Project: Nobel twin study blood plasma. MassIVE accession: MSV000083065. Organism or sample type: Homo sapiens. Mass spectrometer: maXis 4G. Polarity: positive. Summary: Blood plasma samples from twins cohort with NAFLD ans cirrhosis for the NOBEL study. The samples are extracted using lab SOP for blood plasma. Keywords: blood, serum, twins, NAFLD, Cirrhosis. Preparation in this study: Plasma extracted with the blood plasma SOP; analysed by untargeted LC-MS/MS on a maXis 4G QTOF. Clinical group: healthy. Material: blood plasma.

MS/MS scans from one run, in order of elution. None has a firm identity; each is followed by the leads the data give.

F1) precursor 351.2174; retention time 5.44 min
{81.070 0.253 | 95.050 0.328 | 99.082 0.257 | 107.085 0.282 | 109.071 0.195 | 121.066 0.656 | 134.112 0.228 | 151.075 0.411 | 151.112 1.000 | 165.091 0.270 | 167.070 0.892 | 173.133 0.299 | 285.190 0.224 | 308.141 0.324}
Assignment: Likely formula C20H30O5 ([M+H]+, ion C20H31O5+).

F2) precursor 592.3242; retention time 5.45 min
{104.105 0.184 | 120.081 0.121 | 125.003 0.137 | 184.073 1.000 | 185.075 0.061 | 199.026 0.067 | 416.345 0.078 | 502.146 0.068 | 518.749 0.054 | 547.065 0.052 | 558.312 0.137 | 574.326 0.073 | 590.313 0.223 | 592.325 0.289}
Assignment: Likely formula C28H50NO10P ([M+H]+, ion C28H51NO10P+).
Assigned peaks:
  592.325: precursor
  184.073: C5H15NO4P+
  120.081: C8H10N+
Chance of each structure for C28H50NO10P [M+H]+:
  2-(prostaglandin H2)-glycero-3-phosphocholine, CCCCCC(O)C=CC1C2CC(OO2)C1CC=CCCCC(=O)OC(CO)COP(=O)([O-])OCC[N+](C)(C)C, p=0.39
  2-(prostaglandin E2)-glycero-3-phosphocholine, CCCCCC(O)C=CC1C(O)CC(=O)C1CC=CCCCC(=O)OC(CO)COP(=O)([O-])OCC[N+](C)(C)C, p=0.25
  other, p=0.36

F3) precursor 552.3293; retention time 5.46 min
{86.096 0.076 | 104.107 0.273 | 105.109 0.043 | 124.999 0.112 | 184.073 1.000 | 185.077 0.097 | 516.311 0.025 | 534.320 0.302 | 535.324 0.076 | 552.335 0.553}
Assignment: Small ions: 104.107 C5H14NO+, 86.096 C5H12N+. Commonly read as 104.107 (choline), though other structures fit.

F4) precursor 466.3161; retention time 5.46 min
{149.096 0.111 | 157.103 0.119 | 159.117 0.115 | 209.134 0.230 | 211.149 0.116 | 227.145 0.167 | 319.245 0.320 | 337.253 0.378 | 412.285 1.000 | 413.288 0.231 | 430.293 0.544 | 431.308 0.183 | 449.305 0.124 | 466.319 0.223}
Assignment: [M+H]+ of C26H43NO6; probably glycocholic acid, CC(CCC(=O)NCC(=O)O)C1CCC2C3C(O)CC4CC(O)CCC4(C)C3CC(O)C12C or a near isomer.

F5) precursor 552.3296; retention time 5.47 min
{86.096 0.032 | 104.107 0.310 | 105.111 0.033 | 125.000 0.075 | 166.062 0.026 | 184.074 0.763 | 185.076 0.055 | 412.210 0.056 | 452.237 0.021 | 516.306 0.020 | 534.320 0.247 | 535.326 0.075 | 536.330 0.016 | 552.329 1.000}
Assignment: A weak lead: LPC 18:2;O2, C26H50NO9P, [M+H]+.
Assigned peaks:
  552.329: precursor
  534.320: C26H49NO8P+
  412.210: C17H35NO8P+
  184.074: C5H15NO4P+
  125.000: C2H6O4P+
  104.107: C5H14NO+
  86.096: C5H12N+

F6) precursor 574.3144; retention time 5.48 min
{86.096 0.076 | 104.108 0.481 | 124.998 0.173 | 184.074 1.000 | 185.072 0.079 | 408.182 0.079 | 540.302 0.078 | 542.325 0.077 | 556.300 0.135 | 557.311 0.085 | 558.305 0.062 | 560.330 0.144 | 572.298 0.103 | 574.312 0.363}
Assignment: Composition C28H49NO9P+; not identified further. A better scan would help confirm this.
Assigned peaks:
  574.312: precursor
  184.074: C5H15NO4P+
  104.108: C5H14NO+
  86.096: C5H12N+
Chance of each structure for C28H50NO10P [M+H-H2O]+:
  2-(prostaglandin E2)-glycero-3-phosphocholine, CCCCCC(O)C=CC1C(O)CC(=O)C1CC=CCCCC(=O)OC(CO)COP(=O)([O-])OCC[N+](C)(C)C, p=0.18
  2-(prostaglandin H2)-glycero-3-phosphocholine, CCCCCC(O)C=CC1C2CC(OO2)C1CC=CCCCC(=O)OC(CO)COP(=O)([O-])OCC[N+](C)(C)C, p=0.17
  other, p=0.65

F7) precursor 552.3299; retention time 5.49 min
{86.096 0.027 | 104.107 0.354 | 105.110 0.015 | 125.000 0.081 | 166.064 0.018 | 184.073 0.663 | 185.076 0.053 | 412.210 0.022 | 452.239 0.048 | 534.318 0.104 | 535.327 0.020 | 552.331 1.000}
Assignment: A weak lead: LPC 18:2;O2, C26H50NO9P, [M+H]+.
Assigned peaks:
  552.331: precursor
  534.318: C26H49NO8P+
  184.073: C5H15NO4P+
  125.000: C2H6O4P+
  104.107: C5H14NO+
  86.096: C5H12N+

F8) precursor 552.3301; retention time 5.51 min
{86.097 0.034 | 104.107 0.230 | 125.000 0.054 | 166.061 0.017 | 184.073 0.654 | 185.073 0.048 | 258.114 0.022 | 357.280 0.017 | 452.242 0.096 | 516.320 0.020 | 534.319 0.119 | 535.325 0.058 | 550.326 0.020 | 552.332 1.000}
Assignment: A weak lead: LPC 18:2;O2, C26H50NO9P, [M+H]+.
Assigned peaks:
  534.319: C26H49NO8P+
  452.242: C20H39NO8P+
  184.073: C5H15NO4P+
  125.000: C2H6O4P+
  104.107: C5H14NO+
  86.097: C5H12N+

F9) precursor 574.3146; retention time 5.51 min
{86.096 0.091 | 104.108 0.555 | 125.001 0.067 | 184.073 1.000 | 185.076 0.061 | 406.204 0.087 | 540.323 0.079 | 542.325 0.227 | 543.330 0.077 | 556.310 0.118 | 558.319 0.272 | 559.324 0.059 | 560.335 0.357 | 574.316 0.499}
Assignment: Composition C28H49NO9P+; not identified further. A better scan would help confirm this.
Assigned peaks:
  574.316: precursor
  184.073: C5H15NO4P+
  125.001: C2H6O4P+
  104.108: C5H14NO+
  86.096: C5H12N+
Chance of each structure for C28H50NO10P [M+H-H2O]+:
  2-(prostaglandin E2)-glycero-3-phosphocholine, CCCCCC(O)C=CC1C(O)CC(=O)C1CC=CCCCC(=O)OC(CO)COP(=O)([O-])OCC[N+](C)(C)C, p=0.18
  2-(prostaglandin H2)-glycero-3-phosphocholine, CCCCCC(O)C=CC1C2CC(OO2)C1CC=CCCCC(=O)OC(CO)COP(=O)([O-])OCC[N+](C)(C)C, p=0.17
  other, p=0.65

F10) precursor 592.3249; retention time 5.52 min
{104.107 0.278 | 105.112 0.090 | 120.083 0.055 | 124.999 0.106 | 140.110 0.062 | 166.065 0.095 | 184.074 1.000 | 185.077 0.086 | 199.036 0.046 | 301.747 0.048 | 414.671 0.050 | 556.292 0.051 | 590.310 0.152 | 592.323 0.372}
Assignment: Likely formula C28H50NO10P ([M+H]+, ion C28H51NO10P+).
Assigned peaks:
  592.323: precursor
  199.036: C5H12O6P+
  184.074: C5H15NO4P+
  166.065: C12H8N+
  104.107: C5H14NO+
Chance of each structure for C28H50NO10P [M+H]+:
  2-(prostaglandin H2)-glycero-3-phosphocholine, CCCCCC(O)C=CC1C2CC(OO2)C1CC=CCCCC(=O)OC(CO)COP(=O)([O-])OCC[N+](C)(C)C, p=0.35
  2-(prostaglandin E2)-glycero-3-phosphocholine, CCCCCC(O)C=CC1C(O)CC(=O)C1CC=CCCCC(=O)OC(CO)COP(=O)([O-])OCC[N+](C)(C)C, p=0.34
  other, p=0.31

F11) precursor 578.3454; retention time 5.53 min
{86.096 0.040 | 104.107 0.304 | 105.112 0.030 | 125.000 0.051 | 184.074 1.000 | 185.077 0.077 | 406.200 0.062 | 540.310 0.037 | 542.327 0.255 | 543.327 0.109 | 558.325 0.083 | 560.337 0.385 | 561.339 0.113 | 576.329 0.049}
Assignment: Probably PC 20:2;O, C28H52NO9P, as [M+H]+.
Assigned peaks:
  560.337: C28H51NO8P+
  406.200: C18H33NO7P+
  184.074: C5H15NO4P+
  125.000: C2H6O4P+
  104.107: C5H14NO+
  86.096: C5H12N+

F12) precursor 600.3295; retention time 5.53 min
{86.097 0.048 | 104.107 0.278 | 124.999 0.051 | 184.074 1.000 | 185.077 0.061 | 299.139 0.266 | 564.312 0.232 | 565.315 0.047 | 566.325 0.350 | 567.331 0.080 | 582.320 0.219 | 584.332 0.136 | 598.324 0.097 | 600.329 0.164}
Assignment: Probably LPC 22:6;O2, C30H50NO9P, as [M+H]+.
Assigned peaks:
  582.320: C30H49NO8P+
  184.074: C5H15NO4P+
  124.999: C2H6O4P+
  104.107: C5H14NO+
  86.097: C5H12N+

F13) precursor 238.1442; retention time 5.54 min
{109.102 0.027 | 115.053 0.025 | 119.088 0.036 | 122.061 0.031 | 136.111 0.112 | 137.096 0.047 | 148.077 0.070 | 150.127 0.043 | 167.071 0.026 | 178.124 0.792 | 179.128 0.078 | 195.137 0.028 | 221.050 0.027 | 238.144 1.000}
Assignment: Likely formula C13H19NO3 ([M+H]+, ion C13H20NO3+). A better scan would help confirm this.
Assigned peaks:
  238.144: precursor
  178.124: C11H16NO+
  150.127: C10H16N+
  137.096: C9H13O+

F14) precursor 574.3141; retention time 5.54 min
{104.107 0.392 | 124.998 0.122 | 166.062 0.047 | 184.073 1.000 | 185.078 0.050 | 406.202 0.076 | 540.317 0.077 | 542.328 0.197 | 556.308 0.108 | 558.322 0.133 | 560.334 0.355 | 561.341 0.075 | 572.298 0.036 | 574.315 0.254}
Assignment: Composition C28H49NO9P+; not identified further. A better scan would help confirm this.
Assigned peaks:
  574.315: precursor
  184.073: C5H15NO4P+
  166.062: C5H13NO3P+
  104.107: C5H14NO+
Chance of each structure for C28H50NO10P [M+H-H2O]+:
  2-(prostaglandin E2)-glycero-3-phosphocholine, CCCCCC(O)C=CC1C(O)CC(=O)C1CC=CCCCC(=O)OC(CO)COP(=O)([O-])OCC[N+](C)(C)C, p=0.18
  2-(prostaglandin H2)-glycero-3-phosphocholine, CCCCCC(O)C=CC1C2CC(OO2)C1CC=CCCCC(=O)OC(CO)COP(=O)([O-])OCC[N+](C)(C)C, p=0.17
  other, p=0.65

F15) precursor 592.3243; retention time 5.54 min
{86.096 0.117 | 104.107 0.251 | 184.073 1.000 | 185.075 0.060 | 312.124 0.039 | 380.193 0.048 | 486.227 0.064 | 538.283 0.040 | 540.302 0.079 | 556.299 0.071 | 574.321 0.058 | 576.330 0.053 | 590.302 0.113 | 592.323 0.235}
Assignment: Likely formula C28H50NO10P ([M+H]+, ion C28H51NO10P+).
Assigned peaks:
  592.323: precursor
  184.073: C5H15NO4P+
  104.107: C5H14NO+
  86.096: C5H12N+
Chance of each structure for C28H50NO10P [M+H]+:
  2-(prostaglandin H2)-glycero-3-phosphocholine, CCCCCC(O)C=CC1C2CC(OO2)C1CC=CCCCC(=O)OC(CO)COP(=O)([O-])OCC[N+](C)(C)C, p=0.39
  2-(prostaglandin E2)-glycero-3-phosphocholine, CCCCCC(O)C=CC1C(O)CC(=O)C1CC=CCCCC(=O)OC(CO)COP(=O)([O-])OCC[N+](C)(C)C, p=0.36
  other, p=0.25

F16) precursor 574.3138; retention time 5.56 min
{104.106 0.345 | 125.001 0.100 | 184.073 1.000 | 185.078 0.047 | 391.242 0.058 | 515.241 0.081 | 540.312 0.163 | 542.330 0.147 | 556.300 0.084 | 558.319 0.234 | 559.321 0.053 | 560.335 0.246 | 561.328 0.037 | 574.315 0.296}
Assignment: Composition C28H49NO9P+; not identified further. A better scan would help confirm this.
Assigned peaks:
  574.315: precursor
  515.241: C25H40O9P+
  184.073: C5H15NO4P+
  125.001: C2H6O4P+
  104.106: C5H14NO+
Chance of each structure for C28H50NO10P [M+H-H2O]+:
  2-(prostaglandin E2)-glycero-3-phosphocholine, CCCCCC(O)C=CC1C(O)CC(=O)C1CC=CCCCC(=O)OC(CO)COP(=O)([O-])OCC[N+](C)(C)C, p=0.18
  2-(prostaglandin H2)-glycero-3-phosphocholine, CCCCCC(O)C=CC1C2CC(OO2)C1CC=CCCCC(=O)OC(CO)COP(=O)([O-])OCC[N+](C)(C)C, p=0.17
  other, p=0.65

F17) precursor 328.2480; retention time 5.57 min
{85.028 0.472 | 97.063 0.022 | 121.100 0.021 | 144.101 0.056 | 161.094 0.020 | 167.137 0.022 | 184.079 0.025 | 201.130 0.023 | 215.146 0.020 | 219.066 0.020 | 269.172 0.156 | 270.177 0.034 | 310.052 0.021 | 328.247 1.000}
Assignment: Tentative composition C18H34NO4+. Class: Fatty Acyls.
Assigned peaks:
  328.247: precursor
  121.100: C9H13+
  85.028: C4H5O2+

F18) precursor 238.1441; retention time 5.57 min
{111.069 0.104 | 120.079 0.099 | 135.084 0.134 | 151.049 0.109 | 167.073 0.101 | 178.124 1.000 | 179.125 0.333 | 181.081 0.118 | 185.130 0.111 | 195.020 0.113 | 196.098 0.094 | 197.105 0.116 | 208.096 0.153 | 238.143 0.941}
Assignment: Tentative composition C13H20NO3+.

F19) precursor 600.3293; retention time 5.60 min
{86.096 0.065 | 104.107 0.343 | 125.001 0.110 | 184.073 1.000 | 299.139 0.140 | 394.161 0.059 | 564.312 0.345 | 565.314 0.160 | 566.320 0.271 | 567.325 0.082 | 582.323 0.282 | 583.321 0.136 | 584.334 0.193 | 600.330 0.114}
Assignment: Composition C30H51NO9P+; not identified further. A better scan would help confirm this.

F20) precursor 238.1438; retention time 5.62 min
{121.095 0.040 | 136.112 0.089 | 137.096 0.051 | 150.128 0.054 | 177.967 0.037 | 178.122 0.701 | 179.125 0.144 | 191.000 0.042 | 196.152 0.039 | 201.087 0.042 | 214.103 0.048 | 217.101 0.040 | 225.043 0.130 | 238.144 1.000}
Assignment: Tentative composition C13H20NO3+.
Assigned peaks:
  238.144: precursor
  178.122: C11H16NO+
  150.128: C10H16N+
  137.096: C9H13O+
  136.112: C9H14N+

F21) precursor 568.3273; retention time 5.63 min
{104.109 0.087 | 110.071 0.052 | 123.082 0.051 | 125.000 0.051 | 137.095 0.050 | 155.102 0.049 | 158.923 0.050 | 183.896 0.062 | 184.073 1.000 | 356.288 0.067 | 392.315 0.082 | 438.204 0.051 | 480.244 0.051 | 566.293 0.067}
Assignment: A weak lead: PC 18:1;O2, C26H50NO10P, [M+H]+. A better scan would help confirm this.
Assigned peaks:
  392.315: C24H42NO3+
  184.073: C5H15NO4P+
  125.000: C2H6O4P+

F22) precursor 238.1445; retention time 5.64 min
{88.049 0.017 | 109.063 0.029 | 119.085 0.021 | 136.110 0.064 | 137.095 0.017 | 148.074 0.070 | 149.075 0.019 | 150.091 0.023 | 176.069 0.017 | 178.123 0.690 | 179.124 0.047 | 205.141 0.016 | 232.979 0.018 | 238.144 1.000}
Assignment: Likely formula C13H19NO3 ([M+H]+, ion C13H20NO3+). A better scan would help confirm this.
Assigned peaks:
  238.144: precursor
  178.123: C11H16NO+

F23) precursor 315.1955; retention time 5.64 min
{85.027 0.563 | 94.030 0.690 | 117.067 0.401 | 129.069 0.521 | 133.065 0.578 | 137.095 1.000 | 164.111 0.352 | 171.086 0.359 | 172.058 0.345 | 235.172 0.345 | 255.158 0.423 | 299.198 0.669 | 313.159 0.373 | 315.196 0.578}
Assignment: Composition C20H27O3+; not identified further. Much of the strong signal is not assigned to this ion.

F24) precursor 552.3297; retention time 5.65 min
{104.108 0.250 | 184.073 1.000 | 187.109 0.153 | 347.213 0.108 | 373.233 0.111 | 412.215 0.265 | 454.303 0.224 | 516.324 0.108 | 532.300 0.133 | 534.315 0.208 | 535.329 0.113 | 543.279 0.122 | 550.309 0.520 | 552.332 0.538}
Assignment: Tentative composition C26H51NO9P+.

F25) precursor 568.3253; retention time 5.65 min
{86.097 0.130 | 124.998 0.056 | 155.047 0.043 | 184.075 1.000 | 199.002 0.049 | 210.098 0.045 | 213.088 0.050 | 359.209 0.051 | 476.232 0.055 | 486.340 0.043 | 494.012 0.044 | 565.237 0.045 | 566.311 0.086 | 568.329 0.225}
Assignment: Tentative composition C26H51NO10P+. A better scan would help confirm this.

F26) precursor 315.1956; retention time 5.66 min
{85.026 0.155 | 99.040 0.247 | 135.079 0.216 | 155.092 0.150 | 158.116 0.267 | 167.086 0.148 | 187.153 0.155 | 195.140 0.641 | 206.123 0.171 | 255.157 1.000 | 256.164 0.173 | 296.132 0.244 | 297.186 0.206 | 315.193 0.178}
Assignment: Tentative composition C20H27O3+. Much of the strong signal is not assigned to this ion.

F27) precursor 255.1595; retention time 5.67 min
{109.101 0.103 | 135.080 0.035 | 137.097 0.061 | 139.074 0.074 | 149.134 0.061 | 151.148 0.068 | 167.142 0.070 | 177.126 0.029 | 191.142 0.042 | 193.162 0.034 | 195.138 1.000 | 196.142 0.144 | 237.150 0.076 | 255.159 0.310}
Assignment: Likely formula C14H22O4 ([M+H]+, ion C14H23O4+). A better scan would help confirm this.
Assigned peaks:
  255.159: precursor
  195.138: C12H19O2+
  151.148: C11H19+
  137.097: C9H13O+
  109.101: C8H13+

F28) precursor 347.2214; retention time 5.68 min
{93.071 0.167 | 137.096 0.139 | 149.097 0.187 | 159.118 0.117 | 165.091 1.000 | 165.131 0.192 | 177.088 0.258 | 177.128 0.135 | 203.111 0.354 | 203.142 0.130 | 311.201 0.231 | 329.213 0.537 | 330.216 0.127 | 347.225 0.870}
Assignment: Losses from the precursor: 2 H2O to 311.201. Small ions: 165.091 C10H13O2+, 137.096 C9H13O+.

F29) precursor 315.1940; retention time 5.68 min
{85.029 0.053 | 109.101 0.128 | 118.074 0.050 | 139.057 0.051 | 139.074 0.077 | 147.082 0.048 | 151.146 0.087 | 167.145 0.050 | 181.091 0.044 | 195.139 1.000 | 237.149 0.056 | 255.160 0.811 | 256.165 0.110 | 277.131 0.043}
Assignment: Small ions: 109.101 C8H13+, 85.029 C4H5O2+.
